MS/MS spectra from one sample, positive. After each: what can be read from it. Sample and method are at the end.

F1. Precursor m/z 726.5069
146.982|100 C2H5NaO4P+; 184.075|2; 211.206|2; 439.224|3; 521.459|44 C33H61O4+; 542.483|3; 543.440|67 C33H60NaO4+; 667.432|25 C35H65NaO8P+; 726.506|10 C38H74NNaO8P+ precursor
Result: C38H74NNaO8P+; most likely C38H74NO8P as [M+Na]+. No structure assigned. Class: Glycerophospholipids. RT = 16.5 min

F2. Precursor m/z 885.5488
265.014|3; 283.038|100; 603.574|46 C40H75O3+; 625.597|53; 643.629|7
Result: C45H83NaO13P+; most likely C45H83O13P as [M+Na]+. No structure assigned. Class: Glycerophospholipids. This scan alone may not settle the call. RT = 17.2 min

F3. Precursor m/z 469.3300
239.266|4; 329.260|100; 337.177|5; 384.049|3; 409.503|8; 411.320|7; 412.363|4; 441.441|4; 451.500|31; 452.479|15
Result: Best ion formula, uncertain: C28H46NaO4+. This scan alone may not settle the call. Some main peaks are unassigned, so the spectrum may be mixed. RT = 16.4 min

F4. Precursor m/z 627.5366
91.055|21 C7H7+; 93.070|15 C7H9+; 95.086|40 C7H11+; 105.070|21 C8H9+; 109.102|24 C8H13+; 119.086|29 C9H11+; 133.102|19 C10H13+; 203.180|27 C15H23+; 341.307|100 C21H41O3+; 627.538|48 C41H71O4+ precursor
Result: Best ion formula, uncertain: C41H71O4+. RT = 17.3 min

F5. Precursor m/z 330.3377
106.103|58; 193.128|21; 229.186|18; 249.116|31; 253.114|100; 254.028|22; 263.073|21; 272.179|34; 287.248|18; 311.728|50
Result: Best ion formula, uncertain: C20H44NO2+. Some main peaks are unassigned, so the spectrum may be mixed. RT = 16.8 min

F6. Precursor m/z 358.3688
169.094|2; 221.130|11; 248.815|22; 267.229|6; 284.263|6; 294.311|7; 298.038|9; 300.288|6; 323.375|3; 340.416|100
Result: Best ion formula, uncertain: C22H48NO2+. Some main peaks are unassigned, so the spectrum may be mixed. RT = 16.4 min

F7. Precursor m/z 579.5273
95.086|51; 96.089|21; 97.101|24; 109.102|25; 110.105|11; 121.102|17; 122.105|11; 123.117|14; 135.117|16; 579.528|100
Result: Small ions: 135.117 C10H15+, 123.117 C9H15+, 121.102 C9H13+, 109.102 C8H13+, 97.101 C7H13+, 95.086 C7H11+. RT = 17.0 min

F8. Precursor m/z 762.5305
95.086|6 C7H11+; 146.982|7; 184.074|100 C5H15NO4P+; 239.239|6 C16H31O+; 265.255|5; 352.286|5 C21H38NO3+; 577.521|57 C37H69O4+; 578.570|8; 579.567|6; 621.484|6
Result: Tentatively the lipid PS 34:1 (C40H76NO10P, [M+H]+). RT = 17.2 min

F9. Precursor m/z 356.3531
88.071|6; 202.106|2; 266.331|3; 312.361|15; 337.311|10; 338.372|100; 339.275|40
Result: Best ion formula, uncertain: C22H46NO2+. Some main peaks are unassigned, so the spectrum may be mixed. RT = 17.3 min

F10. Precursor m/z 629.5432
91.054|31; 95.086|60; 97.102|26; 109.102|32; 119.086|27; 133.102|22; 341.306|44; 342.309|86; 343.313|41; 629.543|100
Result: Small ions: 133.102 C10H13+, 119.086 C9H11+, 109.102 C8H13+, 97.102 C7H13+, 95.086 C7H11+, 91.054 C7H7+. RT = 17.3 min

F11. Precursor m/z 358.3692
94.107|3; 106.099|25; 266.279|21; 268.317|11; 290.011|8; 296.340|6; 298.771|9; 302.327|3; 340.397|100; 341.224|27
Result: Best ion formula, uncertain: C22H48NO2+. This scan alone may not settle the call. RT = 16.6 min

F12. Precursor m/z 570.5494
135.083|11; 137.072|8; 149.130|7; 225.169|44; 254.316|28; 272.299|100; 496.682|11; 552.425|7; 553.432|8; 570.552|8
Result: Best ion formula, uncertain: C35H72NO4+. This scan alone may not settle the call. Some main peaks are unassigned, so the spectrum may be mixed. RT = 16.6 min

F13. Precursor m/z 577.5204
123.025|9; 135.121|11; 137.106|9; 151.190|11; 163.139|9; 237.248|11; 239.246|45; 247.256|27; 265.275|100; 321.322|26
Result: The ion is C37H69O4+. This scan alone may not settle the call. Some main peaks are unassigned, so the spectrum may be mixed. RT = 17.3 min

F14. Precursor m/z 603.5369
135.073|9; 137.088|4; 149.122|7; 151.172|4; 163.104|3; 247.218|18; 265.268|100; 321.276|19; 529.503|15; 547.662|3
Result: Best ion formula, uncertain: C39H71O4+. This scan alone may not settle the call. Some main peaks are unassigned, so the spectrum may be mixed. RT = 17.1 min

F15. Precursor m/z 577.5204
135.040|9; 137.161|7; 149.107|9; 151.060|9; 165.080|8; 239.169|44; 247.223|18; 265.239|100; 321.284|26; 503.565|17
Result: Best ion formula, uncertain: C37H69O4+. This scan alone may not settle the call. Some main peaks are unassigned, so the spectrum may be mixed. RT = 16.8 min

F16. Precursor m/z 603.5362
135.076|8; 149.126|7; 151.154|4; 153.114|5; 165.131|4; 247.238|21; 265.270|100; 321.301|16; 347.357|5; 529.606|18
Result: Best ion formula, uncertain: C39H71O4+. Some main peaks are unassigned, so the spectrum may be mixed. RT = 17.3 min

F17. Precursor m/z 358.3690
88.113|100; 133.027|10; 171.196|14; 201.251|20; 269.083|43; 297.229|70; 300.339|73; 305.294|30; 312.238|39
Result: The ion is C22H48NO2+. Some main peaks are unassigned, so the spectrum may be mixed. RT = 17.4 min

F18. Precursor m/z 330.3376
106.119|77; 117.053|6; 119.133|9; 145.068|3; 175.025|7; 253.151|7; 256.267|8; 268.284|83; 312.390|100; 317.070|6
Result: Best ion formula, uncertain: C20H44NO2+. Some main peaks are unassigned, so the spectrum may be mixed. RT = 16.6 min

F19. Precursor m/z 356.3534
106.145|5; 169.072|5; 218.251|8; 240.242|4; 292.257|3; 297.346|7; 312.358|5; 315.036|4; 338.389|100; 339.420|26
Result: Best ion formula, uncertain: C22H46NO2+. Some main peaks are unassigned, so the spectrum may be mixed. RT = 16.7 min

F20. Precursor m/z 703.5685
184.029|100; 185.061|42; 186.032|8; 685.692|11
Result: Best ion formula, uncertain: C47H75O4+. This scan alone may not settle the call. RT = 16.5 min

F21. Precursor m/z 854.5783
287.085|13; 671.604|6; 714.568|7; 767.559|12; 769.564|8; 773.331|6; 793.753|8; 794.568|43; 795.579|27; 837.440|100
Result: Best ion formula, uncertain: C43H85NO13P+. This scan alone may not settle the call. RT = 16.9 min

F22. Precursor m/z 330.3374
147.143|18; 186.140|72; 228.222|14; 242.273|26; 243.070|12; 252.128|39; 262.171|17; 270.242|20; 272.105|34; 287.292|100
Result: Best ion formula, uncertain: C20H44NO2+. This scan alone may not settle the call. Some main peaks are unassigned, so the spectrum may be mixed. RT = 17.3 min

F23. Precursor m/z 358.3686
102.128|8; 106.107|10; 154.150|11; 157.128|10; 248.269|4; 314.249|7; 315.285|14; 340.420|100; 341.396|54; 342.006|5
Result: The ion is C22H48NO2+. This scan alone may not settle the call. RT = 17.1 min

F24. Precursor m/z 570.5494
95.086|31 C7H11+; 97.102|7 C7H13+; 109.102|17 C8H13+; 111.117|7 C8H15+; 121.101|12 C9H13+; 123.117|9 C9H15+; 135.117|13 C10H15+; 225.222|20 C15H29O+; 272.297|16; 570.549|100 C35H72NO4+ precursor
Result: Best ion formula, uncertain: C35H72NO4+. This scan alone may not settle the call. RT = 16.6 min

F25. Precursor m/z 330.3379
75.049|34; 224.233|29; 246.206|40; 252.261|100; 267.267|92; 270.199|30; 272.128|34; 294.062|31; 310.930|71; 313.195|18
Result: Best ion formula, uncertain: C20H44NO2+. This scan alone may not settle the call. Some main peaks are unassigned, so the spectrum may be mixed. RT = 16.4 min

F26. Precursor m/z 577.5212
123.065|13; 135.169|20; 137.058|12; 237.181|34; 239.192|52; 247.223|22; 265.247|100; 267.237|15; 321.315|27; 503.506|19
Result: The ion is C37H69O4+. This scan alone may not settle the call. Some main peaks are unassigned, so the spectrum may be mixed. RT = 17.2 min

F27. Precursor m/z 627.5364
91.055|26 C7H7+; 93.070|22 C7H9+; 95.086|51 C7H11+; 105.070|24 C8H9+; 109.102|28 C8H13+; 119.086|30 C9H11+; 133.102|26 C10H13+; 203.180|25 C15H23+; 341.306|100 C21H41O3+; 627.536|36 C41H71O4+ precursor
Result: Best ion formula, uncertain: C41H71O4+. RT = 17.2 min

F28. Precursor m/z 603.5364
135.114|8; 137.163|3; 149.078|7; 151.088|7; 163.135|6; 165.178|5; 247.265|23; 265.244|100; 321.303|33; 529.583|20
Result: The ion is C39H71O4+. This scan alone may not settle the call. Some main peaks are unassigned, so the spectrum may be mixed. RT = 17.0 min

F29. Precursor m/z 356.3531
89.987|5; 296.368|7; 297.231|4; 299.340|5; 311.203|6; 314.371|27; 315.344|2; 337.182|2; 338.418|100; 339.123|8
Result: The ion is C22H46NO2+. This scan alone may not settle the call. Some main peaks are unassigned, so the spectrum may be mixed. RT = 16.8 min

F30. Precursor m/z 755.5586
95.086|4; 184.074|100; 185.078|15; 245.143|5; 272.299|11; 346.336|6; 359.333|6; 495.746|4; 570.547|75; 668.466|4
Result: Candidate ion formulas, none certain: C45H75N2O7+ (score 0.09, explains 67%). RT = 16.5 min

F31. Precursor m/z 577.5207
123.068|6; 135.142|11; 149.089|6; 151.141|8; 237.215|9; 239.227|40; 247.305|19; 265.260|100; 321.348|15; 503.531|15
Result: The ion is C37H69O4+. This scan alone may not settle the call. Some main peaks are unassigned, so the spectrum may be mixed. RT = 17.0 min

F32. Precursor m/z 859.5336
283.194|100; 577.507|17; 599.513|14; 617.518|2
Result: Best ion formula, uncertain: C43H81NaO13P+. This scan alone may not settle the call. Some main peaks are unassigned, so the spectrum may be mixed. RT = 16.9 min

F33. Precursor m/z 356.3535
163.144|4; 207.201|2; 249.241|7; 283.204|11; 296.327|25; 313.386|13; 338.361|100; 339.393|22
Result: Best ion formula, uncertain: C22H46NO2+. Some main peaks are unassigned, so the spectrum may be mixed. RT = 17.1 min

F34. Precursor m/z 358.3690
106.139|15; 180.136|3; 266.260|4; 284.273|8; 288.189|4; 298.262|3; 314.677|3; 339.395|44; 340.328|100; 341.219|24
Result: Best ion formula, uncertain: C22H48NO2+. Some main peaks are unassigned, so the spectrum may be mixed. RT = 16.9 min

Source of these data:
Source: Homo sapiens
Mass spectrometer: LTQ Orbitrap Velos
Material: cells
Time: 48 h
Treatment: viral protein NSP9 plasmid
Strain: HEK293T
Title: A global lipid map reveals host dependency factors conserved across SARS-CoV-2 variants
